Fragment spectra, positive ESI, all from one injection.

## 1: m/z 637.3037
strong (> 15 %) | 57.0701 [C4H9+]; 83.0490 [C5H7O+]; 147.1170 [C11H15+]; 337.0235 [C11H15O8P2+]; 393.0840; 525.1797 [C25H35O8P2+]; 581.2424 [C29H43O8P2+ (loss of C4H8)]; 637.3058 [C33H51O8P2+ precursor]
weak (≤ 15 %) | 91.0540 [C7H7+]; 100.1318; 105.0692 [C8H9+]; 119.0854 [C9H11+]; 141.0699 [C11H9+]; 151.0147 [C4H8O4P+]; 159.0795 [C11H11O+]; 175.0153 [C6H8O4P+]; 227.0451; 239.0456; 469.1169 [C21H27O8P2+]
Interpretation: Best ion formula, uncertain: C33H51O8P2+. RT 8.6 min.

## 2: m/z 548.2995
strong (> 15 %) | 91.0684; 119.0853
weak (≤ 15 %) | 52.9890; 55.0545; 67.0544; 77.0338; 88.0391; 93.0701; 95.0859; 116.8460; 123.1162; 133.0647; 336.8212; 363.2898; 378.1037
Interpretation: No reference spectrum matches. Tentative formulas, best first: C33H42NO6+ 0.41. Small ions: 123.1162 C9H15+, 119.0853 C9H11+, 95.0859 C7H11+, 93.0701 C7H9+, 88.0391 C3H6NO2+, 67.0544 C5H7+, 55.0545 C4H7+. RT 8.6 min.

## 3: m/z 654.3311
strong (> 15 %) | 57.0701 [C4H9+]; 83.0490 [C5H7O+]; 147.1166 [C11H15+]; 337.0234 [C11H15O8P2+]; 393.0853 [C15H23O8P2+]; 581.2423 [C29H43O8P2+ (loss of C4H11N)]; 637.3043 [C33H51O8P2+ (loss of NH3)]
weak (≤ 15 %) | 55.0545; 65.0387; 91.0539 [C7H7+]; 91.0616; 98.9841; 105.0697; 119.0857; 141.0696 [C11H9+]; 147.0804; 151.0153 [C4H8O4P+]; 159.0801; 163.0161; 175.0148; 227.0471 [C10H12O4P+]; 239.0462 [C11H12O4P+]; 295.1091; 469.1169 [C21H27O8P2+]; 525.1786 [C25H35O8P2+]
Interpretation: [M+NH4]+ of C33H50O8P2; best candidate, uncertain: CC(C)(C)c1ccc(OP2(=O)OCC3(CO2)COP(=O)(Oc2ccc(C(C)(C)C)cc2C(C)(C)C)OC3)c(C(C)(C)C)c1. RT 8.6 min.
Possible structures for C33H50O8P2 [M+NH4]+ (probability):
CC(C)(C)c1ccc(OP2(=O)OCC3(CO2)COP(=O)(Oc2ccc(C(C)(C)C)cc2C(C)(C)C)OC3)c(C(C)(C)C)c1, p=51%
other, p=49%

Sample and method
Organism: Mus musculus
MS platform: Q Exactive
This injection: material: jejunum; genotype: wild type; extract: 70% methanol
Study: BAAT knockout mouse metabolome
Repository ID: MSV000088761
